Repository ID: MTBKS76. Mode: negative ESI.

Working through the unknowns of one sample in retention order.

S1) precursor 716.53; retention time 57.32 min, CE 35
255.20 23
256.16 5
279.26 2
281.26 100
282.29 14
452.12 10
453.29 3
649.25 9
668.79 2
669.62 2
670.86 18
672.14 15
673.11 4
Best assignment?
Best ion formula, uncertain: C39H75NO8P-. The call may need more than this one scan.

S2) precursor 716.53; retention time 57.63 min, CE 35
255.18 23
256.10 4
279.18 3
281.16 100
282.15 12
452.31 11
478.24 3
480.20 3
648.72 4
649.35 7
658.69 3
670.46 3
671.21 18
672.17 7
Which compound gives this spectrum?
Best ion formula, uncertain: C39H75NO8P-. The call may need more than this one scan.

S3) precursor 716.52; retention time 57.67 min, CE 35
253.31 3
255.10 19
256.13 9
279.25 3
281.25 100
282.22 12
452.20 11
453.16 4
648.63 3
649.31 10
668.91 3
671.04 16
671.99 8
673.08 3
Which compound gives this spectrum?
Best ion formula, uncertain: C39H75NO8P-. The call may need more than this one scan.

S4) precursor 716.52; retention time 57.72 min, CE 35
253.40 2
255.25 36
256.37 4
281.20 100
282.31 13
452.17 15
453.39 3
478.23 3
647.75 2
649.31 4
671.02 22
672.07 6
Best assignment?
Best ion formula, uncertain: C39H75NO8P-. The call may need more than this one scan.

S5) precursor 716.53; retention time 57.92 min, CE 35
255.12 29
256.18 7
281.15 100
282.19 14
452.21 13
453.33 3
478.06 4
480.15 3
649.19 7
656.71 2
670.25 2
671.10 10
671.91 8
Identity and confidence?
Best ion formula, uncertain: C39H75NO8P-. The call may need more than this one scan. Estimated probability 0.55.

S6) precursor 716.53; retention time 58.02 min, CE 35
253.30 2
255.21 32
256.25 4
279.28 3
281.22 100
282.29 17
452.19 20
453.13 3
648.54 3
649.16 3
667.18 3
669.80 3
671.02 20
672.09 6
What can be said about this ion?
Best ion formula, uncertain: C39H75NO8P-. The call may need more than this one scan. Estimated probability 0.53.

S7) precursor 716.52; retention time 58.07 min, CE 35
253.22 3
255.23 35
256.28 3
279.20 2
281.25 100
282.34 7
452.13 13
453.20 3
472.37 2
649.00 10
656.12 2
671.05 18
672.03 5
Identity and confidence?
Best ion formula, uncertain: C39H75NO8P-. The call may need more than this one scan. Estimated probability 0.75.

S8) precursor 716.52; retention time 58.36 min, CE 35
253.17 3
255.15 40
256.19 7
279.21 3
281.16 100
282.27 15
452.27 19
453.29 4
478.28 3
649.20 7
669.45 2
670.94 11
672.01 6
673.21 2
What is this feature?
Best ion formula, uncertain: C39H75NO8P-. The call may need more than this one scan.

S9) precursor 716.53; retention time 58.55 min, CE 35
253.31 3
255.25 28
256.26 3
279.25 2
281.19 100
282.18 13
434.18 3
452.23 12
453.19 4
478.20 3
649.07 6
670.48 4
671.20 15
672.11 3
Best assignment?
Best ion formula, uncertain: C39H75NO8P-. The call may need more than this one scan. Estimated probability 0.72.

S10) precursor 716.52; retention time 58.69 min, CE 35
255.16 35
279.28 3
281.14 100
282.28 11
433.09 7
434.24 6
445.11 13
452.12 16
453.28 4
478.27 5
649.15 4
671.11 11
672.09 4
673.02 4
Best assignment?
Best ion formula, uncertain: C39H75NO8P-. The call may need more than this one scan. Estimated probability 0.75.

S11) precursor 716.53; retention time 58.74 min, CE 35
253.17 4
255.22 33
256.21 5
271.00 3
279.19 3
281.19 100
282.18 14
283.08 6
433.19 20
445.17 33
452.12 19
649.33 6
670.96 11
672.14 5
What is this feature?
Best ion formula, uncertain: C39H75NO8P-. The call may need more than this one scan. Estimated probability 0.60.

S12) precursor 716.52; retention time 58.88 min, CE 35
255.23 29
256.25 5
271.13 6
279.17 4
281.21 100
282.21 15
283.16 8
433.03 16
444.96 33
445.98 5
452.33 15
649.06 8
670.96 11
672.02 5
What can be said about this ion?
Best ion formula, uncertain: C39H75NO8P-. The call may need more than this one scan.

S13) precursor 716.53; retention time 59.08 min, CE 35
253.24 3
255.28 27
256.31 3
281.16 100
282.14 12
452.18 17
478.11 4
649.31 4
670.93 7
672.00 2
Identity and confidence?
Best ion formula, uncertain: C39H75NO8P-. The call may need more than this one scan. Estimated probability 0.60.

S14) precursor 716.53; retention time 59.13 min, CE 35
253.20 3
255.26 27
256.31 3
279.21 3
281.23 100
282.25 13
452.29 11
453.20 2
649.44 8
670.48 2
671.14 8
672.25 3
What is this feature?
Best ion formula, uncertain: C39H75NO8P-. The call may need more than this one scan. Estimated probability 0.60.

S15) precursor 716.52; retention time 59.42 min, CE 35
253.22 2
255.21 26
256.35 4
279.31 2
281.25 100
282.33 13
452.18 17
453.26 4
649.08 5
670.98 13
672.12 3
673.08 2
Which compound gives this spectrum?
Best ion formula, uncertain: C39H75NO8P-. The call may need more than this one scan.

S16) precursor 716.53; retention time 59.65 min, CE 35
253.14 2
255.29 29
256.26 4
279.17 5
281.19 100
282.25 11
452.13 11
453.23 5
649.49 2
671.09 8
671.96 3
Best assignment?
Best ion formula, uncertain: C39H75NO8P-. The call may need more than this one scan. Estimated probability 0.74.

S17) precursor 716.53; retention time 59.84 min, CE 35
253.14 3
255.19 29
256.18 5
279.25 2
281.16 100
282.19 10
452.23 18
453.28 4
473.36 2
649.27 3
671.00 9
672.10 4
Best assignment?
Best ion formula, uncertain: C39H75NO8P-. The call may need more than this one scan.

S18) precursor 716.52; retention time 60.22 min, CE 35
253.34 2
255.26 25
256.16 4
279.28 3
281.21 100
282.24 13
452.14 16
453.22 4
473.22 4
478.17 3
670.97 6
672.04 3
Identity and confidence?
Best ion formula, uncertain: C39H75NO8P-. The call may need more than this one scan. Estimated probability 0.79.

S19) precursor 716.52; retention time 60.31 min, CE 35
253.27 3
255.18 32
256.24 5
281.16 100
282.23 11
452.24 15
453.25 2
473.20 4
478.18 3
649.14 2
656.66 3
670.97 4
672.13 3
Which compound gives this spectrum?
Best ion formula, uncertain: C39H75NO8P-. The call may need more than this one scan.

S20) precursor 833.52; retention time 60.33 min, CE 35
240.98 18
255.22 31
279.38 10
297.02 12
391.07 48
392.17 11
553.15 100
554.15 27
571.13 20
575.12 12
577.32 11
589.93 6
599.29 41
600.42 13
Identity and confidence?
Best ion formula, uncertain: C43H78O13P-. The call may need more than this one scan.

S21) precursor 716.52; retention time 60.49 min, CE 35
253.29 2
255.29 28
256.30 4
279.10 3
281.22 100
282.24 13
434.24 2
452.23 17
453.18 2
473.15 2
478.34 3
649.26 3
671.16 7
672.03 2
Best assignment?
Best ion formula, uncertain: C39H75NO8P-. The call may need more than this one scan.

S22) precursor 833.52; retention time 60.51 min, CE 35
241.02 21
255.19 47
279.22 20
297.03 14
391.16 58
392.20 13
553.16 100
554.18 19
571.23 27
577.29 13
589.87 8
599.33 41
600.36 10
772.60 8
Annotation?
Best ion formula, uncertain: C43H78O13P-. The call may need more than this one scan. Estimated probability 0.71.

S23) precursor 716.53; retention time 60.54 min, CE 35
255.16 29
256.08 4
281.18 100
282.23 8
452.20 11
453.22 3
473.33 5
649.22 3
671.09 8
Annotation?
Best ion formula, uncertain: C39H75NO8P-. The call may need more than this one scan.

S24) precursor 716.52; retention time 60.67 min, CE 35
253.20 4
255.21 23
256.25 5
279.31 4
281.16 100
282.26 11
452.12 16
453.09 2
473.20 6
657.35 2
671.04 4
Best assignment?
Best ion formula, uncertain: C39H75NO8P-. The call may need more than this one scan.

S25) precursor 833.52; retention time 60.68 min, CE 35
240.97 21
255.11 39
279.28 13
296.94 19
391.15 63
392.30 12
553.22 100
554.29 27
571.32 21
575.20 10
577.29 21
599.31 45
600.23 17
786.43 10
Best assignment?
Best ion formula, uncertain: C43H78O13P-. The call may need more than this one scan.

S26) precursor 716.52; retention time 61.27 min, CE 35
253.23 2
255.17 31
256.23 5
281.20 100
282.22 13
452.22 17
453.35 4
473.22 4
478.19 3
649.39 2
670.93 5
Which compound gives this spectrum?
Best ion formula, uncertain: C39H75NO8P-. The call may need more than this one scan.

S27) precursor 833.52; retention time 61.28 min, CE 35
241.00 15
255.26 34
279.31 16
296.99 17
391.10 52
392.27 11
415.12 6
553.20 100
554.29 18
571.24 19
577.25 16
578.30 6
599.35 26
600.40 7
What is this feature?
Best ion formula, uncertain: C43H78O13P-. The call may need more than this one scan.

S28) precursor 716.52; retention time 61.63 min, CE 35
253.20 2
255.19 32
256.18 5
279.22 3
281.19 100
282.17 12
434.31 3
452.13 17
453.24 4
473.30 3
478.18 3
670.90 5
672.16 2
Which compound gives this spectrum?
Best ion formula, uncertain: C39H75NO8P-. The call may need more than this one scan. Estimated probability 0.78.

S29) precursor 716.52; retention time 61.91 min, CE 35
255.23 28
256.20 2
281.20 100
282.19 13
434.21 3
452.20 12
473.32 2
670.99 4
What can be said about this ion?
Best ion formula, uncertain: C39H75NO8P-. The call may need more than this one scan.
